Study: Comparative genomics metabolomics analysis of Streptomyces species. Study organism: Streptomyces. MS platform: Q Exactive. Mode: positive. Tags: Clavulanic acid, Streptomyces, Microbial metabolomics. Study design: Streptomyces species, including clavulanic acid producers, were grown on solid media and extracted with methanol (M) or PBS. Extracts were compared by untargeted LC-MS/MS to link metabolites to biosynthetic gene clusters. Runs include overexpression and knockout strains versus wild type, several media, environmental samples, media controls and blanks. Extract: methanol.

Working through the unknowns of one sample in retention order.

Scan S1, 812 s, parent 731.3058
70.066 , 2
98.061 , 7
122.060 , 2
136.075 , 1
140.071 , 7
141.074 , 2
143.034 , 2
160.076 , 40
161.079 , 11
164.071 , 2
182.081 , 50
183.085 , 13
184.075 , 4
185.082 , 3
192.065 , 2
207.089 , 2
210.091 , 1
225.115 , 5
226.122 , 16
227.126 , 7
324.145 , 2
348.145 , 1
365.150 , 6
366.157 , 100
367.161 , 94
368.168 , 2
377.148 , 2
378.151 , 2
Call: Tentative composition C40H44N4NaO8+. Another ion of the same compound would help confirm this. (p = 0.56)

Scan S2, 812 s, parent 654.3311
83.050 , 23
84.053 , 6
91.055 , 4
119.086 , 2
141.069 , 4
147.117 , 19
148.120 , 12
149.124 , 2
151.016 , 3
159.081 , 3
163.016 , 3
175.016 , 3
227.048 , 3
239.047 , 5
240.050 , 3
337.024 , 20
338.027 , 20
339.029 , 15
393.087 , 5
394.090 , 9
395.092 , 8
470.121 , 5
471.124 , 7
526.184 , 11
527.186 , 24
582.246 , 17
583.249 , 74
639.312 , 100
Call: Tentative composition C33H54NO8P2+. This scan alone may not settle the call. (p = 0.76)

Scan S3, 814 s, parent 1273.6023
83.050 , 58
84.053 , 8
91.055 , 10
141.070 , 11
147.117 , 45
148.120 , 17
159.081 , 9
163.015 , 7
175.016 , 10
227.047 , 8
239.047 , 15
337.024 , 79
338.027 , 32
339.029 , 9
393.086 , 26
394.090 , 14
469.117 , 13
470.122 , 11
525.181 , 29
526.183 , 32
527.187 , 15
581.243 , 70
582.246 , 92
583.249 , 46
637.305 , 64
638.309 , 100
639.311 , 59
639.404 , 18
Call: Possibly a dimer of the ion at 637.305. Small ions: 147.117 C11H15+, 141.070 C11H9+, 83.050 C5H7O+.

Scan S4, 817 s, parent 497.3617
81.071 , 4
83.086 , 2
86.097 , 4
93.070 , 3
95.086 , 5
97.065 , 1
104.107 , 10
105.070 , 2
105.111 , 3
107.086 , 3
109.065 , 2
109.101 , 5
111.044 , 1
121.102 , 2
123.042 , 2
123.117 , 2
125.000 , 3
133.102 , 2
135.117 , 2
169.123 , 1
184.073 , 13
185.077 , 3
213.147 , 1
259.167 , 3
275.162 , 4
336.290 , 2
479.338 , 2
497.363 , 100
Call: Small ions: 109.101 C8H13+, 104.107 C5H14NO+, 95.086 C7H11+. Commonly read as 104.107 (choline), though other structures fit.

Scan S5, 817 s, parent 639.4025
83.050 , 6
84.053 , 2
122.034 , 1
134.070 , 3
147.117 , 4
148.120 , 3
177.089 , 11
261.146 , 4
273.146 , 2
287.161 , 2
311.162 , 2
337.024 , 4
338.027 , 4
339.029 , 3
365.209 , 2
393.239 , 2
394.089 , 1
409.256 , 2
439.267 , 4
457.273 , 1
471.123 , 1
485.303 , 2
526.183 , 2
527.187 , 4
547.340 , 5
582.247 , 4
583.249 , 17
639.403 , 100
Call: Small ions: 147.117 C11H15+, 83.050 C5H7O+.

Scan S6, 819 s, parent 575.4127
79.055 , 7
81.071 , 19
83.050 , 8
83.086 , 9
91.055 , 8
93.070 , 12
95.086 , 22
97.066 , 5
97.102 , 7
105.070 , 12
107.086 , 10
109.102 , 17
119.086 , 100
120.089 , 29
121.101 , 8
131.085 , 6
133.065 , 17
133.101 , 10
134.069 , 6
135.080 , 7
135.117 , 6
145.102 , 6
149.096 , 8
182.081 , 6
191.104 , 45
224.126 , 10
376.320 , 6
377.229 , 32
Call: Small ions: 119.086 C9H11+, 95.086 C7H11+, 81.071 C6H9+.

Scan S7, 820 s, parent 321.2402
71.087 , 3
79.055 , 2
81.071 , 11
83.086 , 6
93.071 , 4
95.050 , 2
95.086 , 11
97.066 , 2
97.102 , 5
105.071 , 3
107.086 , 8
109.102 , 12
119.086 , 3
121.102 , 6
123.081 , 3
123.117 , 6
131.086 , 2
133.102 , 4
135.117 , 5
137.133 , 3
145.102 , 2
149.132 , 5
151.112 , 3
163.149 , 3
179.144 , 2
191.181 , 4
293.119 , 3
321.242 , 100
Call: Tentative composition C18H34NaO3+. This scan alone may not settle the call. (p = 0.85)

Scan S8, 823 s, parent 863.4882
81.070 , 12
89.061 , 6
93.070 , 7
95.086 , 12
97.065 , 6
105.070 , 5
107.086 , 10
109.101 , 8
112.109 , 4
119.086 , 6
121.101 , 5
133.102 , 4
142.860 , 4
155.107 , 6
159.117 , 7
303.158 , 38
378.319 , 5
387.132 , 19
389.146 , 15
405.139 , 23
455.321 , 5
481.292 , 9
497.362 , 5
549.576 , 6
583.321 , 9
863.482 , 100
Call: Small ions: 107.086 C8H11+, 95.086 C7H11+, 81.070 C6H9+.
